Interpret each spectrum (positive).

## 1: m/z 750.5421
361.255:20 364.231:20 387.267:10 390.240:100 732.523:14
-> Likely the lipid PE 38:4 (C43H78NO8P, [M+H-H2O]+). Estimated probability 0.79. Retention time: 20.5 min.
Peaks:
  390.240 = C19H37NO5P+

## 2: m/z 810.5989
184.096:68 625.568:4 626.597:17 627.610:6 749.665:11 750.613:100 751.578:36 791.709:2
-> Likely formula C46H84NO8P ([M+H]+, ion C46H85NO8P+). Estimated probability 0.81. Retention time: 21.0 min.

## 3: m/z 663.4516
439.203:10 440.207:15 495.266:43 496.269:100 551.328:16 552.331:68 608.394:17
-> [M+H]+ of C42H63O4P, probably Tris(2,4-di-tert-butylphenyl)phosphate, CC(C)(C)c1ccc(OP(=O)(Oc2ccc(C(C)(C)C)cc2C(C)(C)C)Oc2ccc(C(C)(C)C)cc2C(C)(C)C)c(C(C)(C)C)c1. Retention time: 21.2 min.

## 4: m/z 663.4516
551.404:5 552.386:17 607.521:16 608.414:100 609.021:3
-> [M+H]+ of C42H63O4P, probably Tris(2,4-di-tert-butylphenyl)phosphate, CC(C)(C)c1ccc(OP(=O)(Oc2ccc(C(C)(C)C)cc2C(C)(C)C)Oc2ccc(C(C)(C)C)cc2C(C)(C)C)c(C(C)(C)C)c1. A better scan would help confirm this. Estimated probability 0.78. Retention time: 21.2 min.
Candidates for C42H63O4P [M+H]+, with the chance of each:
  Tris(2,4-di-tert-butylphenyl)phosphate, CC(C)(C)c1ccc(OP(=O)(Oc2ccc(C(C)(C)C)cc2C(C)(C)C)Oc2ccc(C(C)(C)C)cc2C(C)(C)C)c(C(C)(C)C)c1: 78%
  none of these: 22%

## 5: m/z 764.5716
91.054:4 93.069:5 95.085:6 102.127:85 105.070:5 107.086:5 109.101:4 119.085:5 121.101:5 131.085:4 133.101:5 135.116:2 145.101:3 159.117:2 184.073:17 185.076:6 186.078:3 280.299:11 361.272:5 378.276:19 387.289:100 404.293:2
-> Low-mass fragments fit 119.085 C9H11+, 102.127 C6H16N+, 95.085 C7H11+, 93.069 C7H9+. Retention time: 21.3 min.

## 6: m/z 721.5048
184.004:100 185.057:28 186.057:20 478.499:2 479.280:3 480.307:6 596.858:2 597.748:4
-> Best ion formula, uncertain: C38H73O12+. A better scan would help confirm this. Some main peaks are unassigned, so the spectrum may be mixed. Retention time: 21.3 min.

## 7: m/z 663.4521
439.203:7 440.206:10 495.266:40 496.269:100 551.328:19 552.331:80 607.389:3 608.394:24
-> [M+H]+ of C42H63O4P, probably Tris(2,4-di-tert-butylphenyl)phosphate, CC(C)(C)c1ccc(OP(=O)(Oc2ccc(C(C)(C)C)cc2C(C)(C)C)Oc2ccc(C(C)(C)C)cc2C(C)(C)C)c(C(C)(C)C)c1. Retention time: 21.3 min.

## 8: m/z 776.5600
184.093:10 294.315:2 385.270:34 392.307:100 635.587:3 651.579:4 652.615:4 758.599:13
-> Best ion formula, uncertain: C45H79NO7P+. Estimated probability 0.82. Retention time: 21.5 min.
Peaks:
  385.270 = C18H42O6P+

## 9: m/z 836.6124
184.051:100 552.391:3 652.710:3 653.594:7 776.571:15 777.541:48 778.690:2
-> Best ion formula, uncertain: C46H88NNaO8P+. Estimated probability 0.56. Retention time: 21.6 min.
Peaks:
  776.571 = C44H82NaO7P+•
  777.541 = C43H79NaO8P+ (C3H9N lost)

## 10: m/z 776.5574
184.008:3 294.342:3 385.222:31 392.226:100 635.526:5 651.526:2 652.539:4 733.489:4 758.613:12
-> Composition C45H79NO7P+; not identified further. A better scan would help confirm this. Estimated probability 0.97. Retention time: 21.7 min.

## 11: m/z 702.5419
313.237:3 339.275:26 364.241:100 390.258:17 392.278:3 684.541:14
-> A weak lead: PE 34:0, C39H78NO8P, [M+H-H2O]+. A better scan would help confirm this. Estimated probability 0.67. Retention time: 21.8 min.

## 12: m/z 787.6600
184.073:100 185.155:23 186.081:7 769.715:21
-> A weak lead: SM 40:2;O2, C45H89N2O6P, [M+H]+. The selected precursor is its M+2 isotope peak. Estimated probability 0.57. Retention time: 22.3 min.

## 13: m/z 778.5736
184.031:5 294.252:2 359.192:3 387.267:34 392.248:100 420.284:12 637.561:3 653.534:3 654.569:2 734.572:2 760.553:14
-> Best ion formula, uncertain: C45H81NO7P+. A better scan would help confirm this. Estimated probability 0.64. Retention time: 22.4 min.
Peaks:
  387.267 = C28H35O+

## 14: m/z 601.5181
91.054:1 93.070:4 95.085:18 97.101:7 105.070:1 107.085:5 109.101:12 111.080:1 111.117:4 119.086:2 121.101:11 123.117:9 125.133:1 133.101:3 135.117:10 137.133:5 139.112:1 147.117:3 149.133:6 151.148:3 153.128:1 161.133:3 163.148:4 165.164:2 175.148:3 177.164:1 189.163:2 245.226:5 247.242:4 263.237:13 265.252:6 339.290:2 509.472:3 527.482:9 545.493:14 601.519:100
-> Best ion formula, uncertain: C39H69O4+. Estimated probability 0.85. Retention time: 22.5 min.
Peaks:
  91.054 = C7H7+
  93.070 = C7H9+
  95.085 = C7H11+
  97.101 = C7H13+
  105.070 = C8H9+
  107.085 = C8H11+
  109.101 = C8H13+
  111.080 = C7H11O+
  111.117 = C8H15+
  119.086 = C9H11+
  121.101 = C9H13+
  123.117 = C9H15+
  125.133 = C9H17+
  133.101 = C10H13+
  135.117 = C10H15+
  137.133 = C10H17+
  139.112 = C9H15O+
  147.117 = C11H15+
  149.133 = C11H17+
  151.148 = C11H19+
  153.128 = C10H17O+
  161.133 = C12H17+
  163.148 = C12H19+
  165.164 = C12H21+
  175.148 = C13H19+
  177.164 = C13H21+
  189.163 = C14H21+
  245.226 = C18H29+
  247.242 = C18H31+
  263.237 = C18H31O+
  265.252 = C18H33O+
  339.290 = C21H39O3+
  509.472 = C36H61O+ (C3H8O3 lost)
  527.482 = C36H63O2+ (C3H6O2 lost)
  545.493 = C36H65O3+ (C3H4O lost)
  601.519 = C39H69O4+ (precursor)

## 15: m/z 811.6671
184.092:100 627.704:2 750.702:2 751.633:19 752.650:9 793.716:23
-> Best ion formula, uncertain: C47H92N2O6P+. A better scan would help confirm this. Some main peaks are unassigned, so the spectrum may be mixed. Retention time: 22.5 min.

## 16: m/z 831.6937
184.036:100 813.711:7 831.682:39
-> Best ion formula, uncertain: C47H96N2O7P+. A better scan would help confirm this. Retention time: 22.6 min.

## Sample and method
Organism: Homo sapiens
Mass spectrometer: LTQ Velos ETD
Study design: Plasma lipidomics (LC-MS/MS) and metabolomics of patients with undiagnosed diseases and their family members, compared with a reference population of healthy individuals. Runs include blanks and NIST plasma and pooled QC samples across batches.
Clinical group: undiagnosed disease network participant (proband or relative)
Material: blood plasma
Method: LC-MS/MS lipidomics, positive mode
Title: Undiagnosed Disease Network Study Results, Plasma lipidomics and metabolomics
